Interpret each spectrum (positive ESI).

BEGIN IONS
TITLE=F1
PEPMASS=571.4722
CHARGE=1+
571.4709 100 precursor
97.1016 40 C7H13+
69.0706 35 C5H9+
83.0860 31 C6H11+
335.3663 23 C24H47+
121.1014 22 C9H13+
81.0705 21 C6H9+
95.0858 18 C7H11+
527.3185 16
57.0707 15 C4H9+
55.0550 15 C4H7+
119.0856 14 C9H11+
93.0703 14 C7H9+
111.1172 14 C8H15+
553.2986 13
67.0548 11 C5H7+
79.0548 10 C6H7+
135.1165 10 C10H15+
END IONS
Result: Best ion formula, uncertain: C37H63O4+. Elutes at 362 s.

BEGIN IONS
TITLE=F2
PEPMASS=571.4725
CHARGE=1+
571.4710 100 precursor
97.1015 40 C7H13+
83.0860 39 C6H11+
69.0705 26 C5H9+
93.0702 25 C7H9+
81.0705 22 C6H9+
95.0859 19 C7H11+
121.1012 17 C9H13+
79.0548 17 C6H7+
55.0550 17 C4H7+
67.0550 15 C5H7+
107.0858 15 C8H11+
111.1165 14 C8H15+
335.3418 14
71.0862 13 C5H11+
335.3069 11
135.1166 10 C10H15+
149.1323 10 C11H17+
END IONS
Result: Best ion formula, uncertain: C37H63O4+. Elutes at 364 s.

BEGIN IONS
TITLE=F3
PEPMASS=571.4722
571.4714 100 precursor
83.0861 15 C6H11+
97.1016 15 C7H13+
527.3190 14
93.0701 10 C7H9+
95.0858 10 C7H11+
121.1012 9 C9H13+
79.0548 9 C6H7+
81.0702 8 C6H9+
135.1168 8 C10H15+
553.2967 8
111.1169 6 C8H15+
107.0860 5 C8H11+
109.1013 4 C8H13+
509.3120 4
147.1171 4 C11H15+
323.2538 3
131.0852 3 C10H11+
END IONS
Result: Best ion formula, uncertain: C37H63O4+. Elutes at 367 s.

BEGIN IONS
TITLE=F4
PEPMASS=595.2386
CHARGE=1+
347.1849 100 C20H27O5+
329.1743 48 C20H25O4+
261.1115 12 C15H17O4+
283.1688 12 C19H23O2+
245.1167 7 C15H17O3+
311.1637 6 C20H23O3+
99.0807 6 C6H11O+
301.1787 6 C19H25O3+
127.0393 4 C6H7O3+
END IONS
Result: Ion C29H39O13+, likely [M+H]+ of C29H38O13; structure open. Class: Prenol lipids. Elutes at 368 s.

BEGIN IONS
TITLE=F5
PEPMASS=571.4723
571.4706 100 precursor
527.3193 19
97.1014 17 C7H13+
83.0859 12 C6H11+
553.2961 12
95.0859 10 C7H11+
121.1013 9 C9H13+
93.0701 8 C7H9+
81.0701 7 C6H9+
111.1170 7 C8H15+
107.0856 7 C8H11+
135.1166 7 C10H15+
109.1012 6 C8H13+
509.3093 6
119.0857 5 C9H11+
133.1018 4 C10H13+
85.1014 4 C6H13+
423.2291 3
END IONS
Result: The ion is C37H63O4+. Class: Glycerolipids. Elutes at 368 s.

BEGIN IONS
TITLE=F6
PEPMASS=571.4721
571.4707 100 precursor
97.1015 14 C7H13+
527.3194 14
83.0860 11 C6H11+
121.1014 10 C9H13+
81.0703 9 C6H9+
553.2984 8
93.0703 7 C7H9+
335.3847 7
95.0858 6 C7H11+
111.1169 5 C8H15+
135.1165 5 C10H15+
261.2203 4 C18H29O+
109.1014 4 C8H13+
107.0855 4 C8H11+
99.0807 4 C6H11O+
147.1166 4 C11H15+
509.3078 3
END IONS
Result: Best ion formula, uncertain: C37H63O4+. Elutes at 369 s.

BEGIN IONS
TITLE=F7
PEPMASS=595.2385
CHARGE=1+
347.1849 100 C20H27O5+
329.1745 60 C20H25O4+
283.1685 13 C19H23O2+
261.1108 12
301.1801 8 C19H25O3+
99.0807 8 C6H11O+
245.1162 7 C15H17O3+
311.1643 7 C20H23O3+
85.0289 5 C4H5O2+
241.1231 4 C16H17O2+
END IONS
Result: Ion C29H39O13+, likely [M+H]+ of C29H38O13; structure open. Class: Prenol lipids. Elutes at 369 s.

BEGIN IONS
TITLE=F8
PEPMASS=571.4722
571.4709 100 precursor
97.1016 17 C7H13+
83.0862 13 C6H11+
527.3187 10
81.0702 9 C6H9+
95.0858 8 C7H11+
121.1012 8 C9H13+
79.0548 7 C6H7+
553.2975 7
335.3644 7
107.0857 7 C8H11+
111.1170 7 C8H15+
335.4083 6
93.0702 6 C7H9+
135.1168 6 C10H15+
109.1012 6 C8H13+
149.1323 5 C11H17+
261.2216 5 C18H29O+
END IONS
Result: Best ion formula, uncertain: C37H63O4+. Elutes at 370 s.

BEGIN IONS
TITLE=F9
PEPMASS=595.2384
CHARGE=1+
347.1847 100 C20H27O5+
329.1743 45 C20H25O4+
335.3797 18
311.1644 7 C20H23O3+
283.1692 7 C19H23O2+
335.3422 6
375.4365 6
127.0392 6 C6H7O3+
99.0806 5 C6H11O+
198.9878 5
76.8795 4
END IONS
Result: Ion C29H39O13+, likely [M+H]+ of C29H38O13; structure open. Class: Prenol lipids. Elutes at 370 s.

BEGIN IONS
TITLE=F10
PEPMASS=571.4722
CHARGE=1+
571.4714 100 precursor
83.0860 39 C6H11+
69.0706 39 C5H9+
97.1015 34 C7H13+
95.0858 29 C7H11+
67.0549 21 C5H7+
121.1012 20 C9H13+
57.0706 19 C4H9+
111.1172 19 C8H15+
81.0704 17 C6H9+
55.0550 16 C4H7+
135.1167 16 C10H15+
93.0704 15 C7H9+
79.0546 14 C6H7+
109.1019 14 C8H13+
107.0862 13 C8H11+
527.3140 11
91.0544 11 C7H7+
END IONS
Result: Best ion formula, uncertain: C37H63O4+. Elutes at 371 s.

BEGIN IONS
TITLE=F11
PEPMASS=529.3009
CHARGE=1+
85.0289 100 C4H5O2+
127.0390 97 C6H7O3+
71.0497 67 C4H7O+
281.2462 48
109.0285 45 C6H5O2+
263.2365 43 C18H31O+
105.0185 42 C3H5O4+
135.1166 41 C10H15+
95.0859 40 C7H11+
145.0495 36 C6H9O4+
245.2263 35 C18H29+
109.1014 34 C8H13+
121.1012 29 C9H13+
159.0289 27 C6H7O5+
81.0705 26 C6H9+
231.0498 24 C9H11O7+
97.0288 22 C5H5O2+
69.0341 22 C4H5O+
END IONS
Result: Ion C27H45O10+, likely [M+H]+ of C27H44O10; structure open. Elutes at 371 s.

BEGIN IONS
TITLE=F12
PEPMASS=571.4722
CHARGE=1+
571.4714 100 precursor
83.0861 47 C6H11+
97.1018 35 C7H13+
69.0705 32 C5H9+
81.0703 31 C6H9+
93.0703 26 C7H9+
95.0858 25 C7H11+
121.1014 23 C9H13+
67.0549 21 C5H7+
57.0707 21 C4H9+
55.0550 18 C4H7+
79.0548 15 C6H7+
335.3667 15 C24H47+
111.1169 15 C8H15+
71.0862 15 C5H11+
107.0860 13 C8H11+
135.1170 13 C10H15+
133.1008 11 C10H13+
END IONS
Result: Best ion formula, uncertain: C37H63O4+. Elutes at 372 s.

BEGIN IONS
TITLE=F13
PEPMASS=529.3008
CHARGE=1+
85.0289 100 C4H5O2+
127.0389 99 C6H7O3+
135.1168 58 C10H15+
71.0498 54 C4H7O+
281.2468 52 C18H33O2+
263.2366 50 C18H31O+
95.0858 47 C7H11+
109.0288 42 C6H5O2+
145.0491 38 C6H9O4+
81.0703 35 C6H9+
121.1014 35 C9H13+
159.0292 33 C6H7O5+
109.1015 26 C8H13+
163.1482 25 C12H19+
105.0183 25 C3H5O4+
69.0342 24 C4H5O+
245.2264 23 C18H29+
149.1323 21 C11H17+
END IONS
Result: Ion C27H45O10+, likely [M+H]+ of C27H44O10; structure open. Elutes at 373 s.

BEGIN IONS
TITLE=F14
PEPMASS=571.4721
571.4710 100 precursor
527.3204 15
97.1015 14 C7H13+
83.0861 12 C6H11+
121.1015 9 C9H13+
111.1172 7 C8H15+
81.0703 6 C6H9+
95.0857 6 C7H11+
93.0702 6 C7H9+
135.1167 6 C10H15+
261.2206 6 C18H29O+
509.3073 5
323.2553 4
107.0858 4 C8H11+
79.0547 4 C6H7+
119.0856 4 C9H11+
133.1011 3 C10H13+
161.1330 3 C12H17+
END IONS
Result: The ion is C37H63O4+. Class: Glycerolipids. Elutes at 373 s.

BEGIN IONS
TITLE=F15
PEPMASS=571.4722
571.4702 100 precursor
527.3190 29
83.0861 11 C6H11+
97.1014 11 C7H13+
93.0705 10 C7H9+
121.1011 8 C9H13+
81.0703 8 C6H9+
95.0859 7 C7H11+
135.1168 6 C10H15+
289.0524 6
553.2992 6
323.2545 5
509.3080 5
261.2211 5 C18H29O+
335.3721 5
131.0860 5 C10H11+
109.1013 5 C8H13+
485.3081 4
END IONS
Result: The ion is C37H63O4+. Class: Glycerolipids. Elutes at 374 s.

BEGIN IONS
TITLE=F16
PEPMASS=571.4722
571.4713 100 precursor
83.0860 15 C6H11+
97.1014 13 C7H13+
121.1012 9 C9H13+
111.1174 8 C8H15+
95.0857 8 C7H11+
135.1166 7 C10H15+
93.0703 7 C7H9+
81.0703 7 C6H9+
107.0858 7 C8H11+
527.3170 6
553.2978 5
509.3082 5
109.1014 4 C8H13+
133.1013 3 C10H13+
161.1316 3
261.2212 3 C18H29O+
79.0548 3 C6H7+
END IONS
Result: Best ion formula, uncertain: C37H63O4+. Elutes at 375 s.

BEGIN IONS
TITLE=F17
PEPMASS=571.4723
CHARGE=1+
571.4714 100 precursor
83.0860 35 C6H11+
97.1017 33 C7H13+
69.0705 24 C5H9+
93.0701 23 C7H9+
95.0859 23 C7H11+
121.1014 17 C9H13+
81.0704 17 C6H9+
67.0549 15 C5H7+
57.0707 15 C4H9+
107.0859 15 C8H11+
55.0550 14 C4H7+
135.1167 14 C10H15+
111.1170 13 C8H15+
335.3750 12
79.0549 11 C6H7+
71.0862 10 C5H11+
109.1011 10 C8H13+
END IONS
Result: Best ion formula, uncertain: C37H63O4+. Elutes at 376 s.

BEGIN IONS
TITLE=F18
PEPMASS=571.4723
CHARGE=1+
571.4709 100 precursor
97.1017 38 C7H13+
83.0859 36 C6H11+
69.0705 34 C5H9+
81.0704 27 C6H9+
93.0703 24 C7H9+
527.3195 24
95.0860 24 C7H11+
111.1172 20 C8H15+
121.1012 18 C9H13+
57.0707 17 C4H9+
67.0550 16 C5H7+
107.0861 16 C8H11+
55.0550 15 C4H7+
135.1167 15 C10H15+
79.0550 15 C6H7+
71.0862 11 C5H11+
133.1010 10 C10H13+
END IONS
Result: Best ion formula, uncertain: C37H63O4+. Elutes at 377 s.

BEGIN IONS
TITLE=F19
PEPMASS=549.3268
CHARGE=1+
113.0963 100 C7H13O+
95.0860 99 C7H11+
283.2628 72 C18H35O2+
265.2527 56 C18H33O+
81.0704 42 C6H9+
83.0859 32 C6H11+
109.1015 31 C8H13+
97.1016 23 C7H13+
123.1168 23 C9H15+
127.0389 23 C6H7O3+
85.0289 21 C4H5O2+
69.0706 19 C5H9+
121.1014 17 C9H13+
57.0707 17 C4H9+
149.1327 15 C11H17+
247.2419 15 C18H31+
137.1321 13 C10H17+
71.0863 13 C5H11+
END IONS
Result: Ion C27H49O11+, likely [M+H]+ of C27H48O11; structure open. Elutes at 377 s.

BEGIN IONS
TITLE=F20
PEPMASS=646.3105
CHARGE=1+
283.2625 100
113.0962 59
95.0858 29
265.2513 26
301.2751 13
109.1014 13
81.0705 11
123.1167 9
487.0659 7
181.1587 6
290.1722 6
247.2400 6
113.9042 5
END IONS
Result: Small ions: 123.1167 C9H15+, 113.0962 C7H13O+, 109.1014 C8H13+, 95.0858 C7H11+, 81.0705 C6H9+. Elutes at 377 s.

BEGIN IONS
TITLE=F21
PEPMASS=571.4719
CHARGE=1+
571.4716 100 precursor
97.1015 37 C7H13+
83.0861 30 C6H11+
69.0705 28 C5H9+
81.0705 22 C6H9+
95.0860 22 C7H11+
121.1011 22 C9H13+
93.0705 20 C7H9+
57.0707 16 C4H9+
527.3187 16
107.0857 15 C8H11+
55.0550 15 C4H7+
79.0548 13 C6H7+
135.1168 13 C10H15+
67.0550 12 C5H7+
105.0701 10 C8H9+
111.1170 9 C8H15+
109.1014 9 C8H13+
END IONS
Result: Best ion formula, uncertain: C37H63O4+. Elutes at 378 s.

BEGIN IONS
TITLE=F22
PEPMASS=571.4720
571.4708 100 precursor
527.3187 24
97.1016 14 C7H13+
83.0861 12 C6H11+
95.0858 9 C7H11+
121.1013 9 C9H13+
81.0703 8 C6H9+
93.0703 8 C7H9+
107.0857 7 C8H11+
135.1169 6 C10H15+
111.1170 6 C8H15+
323.2559 5
109.1015 5 C8H13+
79.0549 5 C6H7+
261.2214 5 C18H29O+
133.1011 4 C10H13+
147.1167 4 C11H15+
509.3087 3
END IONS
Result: The ion is C37H63O4+. Class: Glycerolipids. Elutes at 379 s.

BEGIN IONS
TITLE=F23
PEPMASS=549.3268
283.2629 100 C18H35O2+
113.0963 85 C7H13O+
95.0859 65 C7H11+
265.2527 47 C18H33O+
81.0704 22 C6H9+
109.1013 21 C8H13+
127.0393 17 C6H7O3+
123.1170 16 C9H15+
247.2425 14 C18H31+
97.1016 11 C7H13+
145.0495 10 C6H9O4+
83.0861 10 C6H11+
105.0186 10 C3H5O4+
163.1482 8 C12H19+
137.1327 8 C10H17+
111.1170 8 C8H15+
121.1013 8 C9H13+
85.0289 8 C4H5O2+
END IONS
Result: Ion C27H49O11+, likely [M+H]+ of C27H48O11; structure open. Elutes at 380 s.

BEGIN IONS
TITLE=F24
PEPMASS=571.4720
571.4708 100 precursor
527.3180 22
97.1015 15 C7H13+
83.0860 13 C6H11+
95.0859 10 C7H11+
121.1011 8 C9H13+
93.0701 7 C7H9+
109.1012 6 C8H13+
79.0546 6 C6H7+
111.1168 6 C8H15+
81.0703 6 C6H9+
323.2549 6
107.0858 5 C8H11+
135.1169 5 C10H15+
335.3839 4
119.0855 4 C9H11+
133.1010 4 C10H13+
261.2205 4 C18H29O+
END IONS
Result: The ion is C37H63O4+. Class: Glycerolipids. Elutes at 380 s.

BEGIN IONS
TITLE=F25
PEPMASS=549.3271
95.0861 100 C7H11+
283.2620 94 C18H35O2+
113.0963 77 C7H13O+
265.2523 66 C18H33O+
97.1015 63 C7H13+
83.0860 60 C6H11+
81.0704 37 C6H9+
123.1164 37 C9H15+
109.1015 34 C8H13+
239.2367 32 C16H31O+
111.1173 28 C8H15+
135.1173 21 C10H15+
144.0527 21
406.2809 21
218.0189 20
173.2092 19
105.0187 19 C3H5O4+
207.9962 19
END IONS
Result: Ion C27H49O11+, likely [M+H]+ of C27H48O11; structure open. Elutes at 381 s.

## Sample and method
Source: Melissa officinalis
Mass spectrometer: Orbitrap Fusion
Setting: botanical garden, adult live plants
Material: stem
Dataset: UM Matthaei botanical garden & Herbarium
